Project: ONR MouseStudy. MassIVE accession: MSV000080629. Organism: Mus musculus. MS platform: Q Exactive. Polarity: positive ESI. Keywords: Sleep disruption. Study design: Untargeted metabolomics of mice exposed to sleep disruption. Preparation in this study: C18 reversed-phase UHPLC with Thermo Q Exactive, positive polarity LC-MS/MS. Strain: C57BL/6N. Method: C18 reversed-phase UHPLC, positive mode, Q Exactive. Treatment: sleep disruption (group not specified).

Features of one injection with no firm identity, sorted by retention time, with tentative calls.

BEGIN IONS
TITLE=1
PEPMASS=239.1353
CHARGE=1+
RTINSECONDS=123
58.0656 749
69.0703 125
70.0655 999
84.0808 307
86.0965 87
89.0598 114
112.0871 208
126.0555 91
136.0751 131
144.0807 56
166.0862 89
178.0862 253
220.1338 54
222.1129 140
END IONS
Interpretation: Low-mass fragments fit 89.0598 C4H9O2+, 86.0965 C5H12N+, 84.0808 C5H10N+, 70.0655 C4H8N+, 69.0703 C5H9+, 58.0656 C3H8N+. No formula scored well. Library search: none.

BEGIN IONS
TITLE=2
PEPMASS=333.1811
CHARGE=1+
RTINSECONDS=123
70.0656 57 C4H8N+
72.0810 34 C4H10N+
84.0809 55 C5H10N+
86.0966 56 C5H12N+
104.0705 34 C4H10NO2+
116.0704 37 C5H10NO2+
120.0811 38 C8H10N+
123.0441 176 C7H7O2+
137.0599 38 C8H9O2+
149.0599 59 C9H9O2+
161.0592 31 C10H9O2+
233.1287 189 C13H17N2O2+
297.1114 50
333.1807 999 C18H25N2O4+ (precursor)
END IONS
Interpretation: C18H25N2O4+; most likely C18H24N2O4 as [M+H]+. No structure assigned. Likely class: Carboxylic acids and derivatives. This scan alone may not settle the call. Confidence 0.76.

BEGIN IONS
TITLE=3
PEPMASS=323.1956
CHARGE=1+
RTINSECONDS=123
60.0561 54
70.0655 92 C4H8N+
72.0811 74 C4H10N+
84.0809 164 C5H10N+
86.0965 77 C5H12N+
110.0714 86
116.0703 60 C5H10NO2+
124.0758 999 C7H10NO+
125.0796 68
129.1020 50 C6H13N2O+
142.0498 131 C6H8NO3+
156.0771 58
223.1447 119 C12H19N2O2+
323.1960 460 C17H27N2O4+ (precursor)
END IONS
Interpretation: Ion formula probably C17H27N2O4+. Confidence 0.69.

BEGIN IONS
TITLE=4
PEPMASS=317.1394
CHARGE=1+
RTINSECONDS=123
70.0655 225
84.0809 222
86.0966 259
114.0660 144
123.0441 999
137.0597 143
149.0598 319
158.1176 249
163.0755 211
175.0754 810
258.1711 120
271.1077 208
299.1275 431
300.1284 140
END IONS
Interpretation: Low-mass fragments fit 86.0966 C5H12N+, 84.0809 C5H10N+, 70.0655 C4H8N+. No formula scored well. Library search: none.

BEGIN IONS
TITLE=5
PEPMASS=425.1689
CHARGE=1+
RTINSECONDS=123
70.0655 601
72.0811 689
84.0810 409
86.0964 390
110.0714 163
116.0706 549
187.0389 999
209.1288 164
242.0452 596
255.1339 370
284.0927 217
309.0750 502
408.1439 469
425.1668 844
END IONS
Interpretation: Losses from the precursor: NH3 to 408.1439. Low-mass fragments fit 116.0706 C5H10NO2+, 86.0964 C5H12N+, 84.0810 C5H10N+, 72.0811 C4H10N+, 70.0655 C4H8N+. Formula candidates: C15H29N4O8S+, score 0.29. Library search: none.

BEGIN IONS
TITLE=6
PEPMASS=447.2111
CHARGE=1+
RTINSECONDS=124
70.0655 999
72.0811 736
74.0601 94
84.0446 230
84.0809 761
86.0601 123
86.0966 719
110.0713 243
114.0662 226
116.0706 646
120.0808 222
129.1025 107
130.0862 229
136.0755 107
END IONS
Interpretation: Low-mass fragments fit 120.0808 C8H10N+, 116.0706 C5H10NO2+, 86.0966 C5H12N+, 86.0601 C4H8NO+, 84.0809 C5H10N+, 84.0446 C4H6NO+, 74.0601 C3H8NO+, 72.0811 C4H10N+, 70.0655 C4H8N+. No formula scored well. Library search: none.

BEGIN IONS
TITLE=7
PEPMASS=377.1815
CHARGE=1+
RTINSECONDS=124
70.0655 105 C4H8N+
72.0812 47 C4H10N+
84.0809 118 C5H10N+
86.0965 91 C5H12N+
116.0707 75 C5H10NO2+
120.0808 30
130.0862 32
234.1238 999 C12H16N3O2+
235.1276 143
262.1182 164 C13H16N3O3+
313.1060 56
330.1322 57
360.1639 49
377.1769 92
END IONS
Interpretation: [M+H]+ of C18H24N4O5; a weak lead is Asn-Phe-Pro, NC(=O)CC(N)C(=O)NC(Cc1ccccc1)C(=O)N1CCCC1C(=O)O or something close to it. Confidence 0.52.
Possible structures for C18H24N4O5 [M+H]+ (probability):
- Asn-Phe-Pro, NC(=O)CC(N)C(=O)NC(Cc1ccccc1)C(=O)N1CCCC1C(=O)O 41%
- Phe-Asn-Pro, NC(=O)CC(NC(=O)C(N)Cc1ccccc1)C(=O)N1CCCC1C(=O)O 11%
- NCC(=O)NCC(=O)NC(Cc1ccccc1)C(=O)N1CCCC1C(=O)O 7%
- something else 41%

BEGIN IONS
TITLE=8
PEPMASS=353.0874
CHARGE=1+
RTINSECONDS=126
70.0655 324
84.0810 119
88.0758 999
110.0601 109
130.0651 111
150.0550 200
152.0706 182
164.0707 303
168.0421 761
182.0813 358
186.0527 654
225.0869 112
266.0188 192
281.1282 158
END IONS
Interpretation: Low-mass fragments fit 130.0651 C9H8N+, 88.0758 C4H10NO+, 84.0810 C5H10N+, 70.0655 C4H8N+. Formula candidates: C17H13N4O5+, score 0.18. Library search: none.
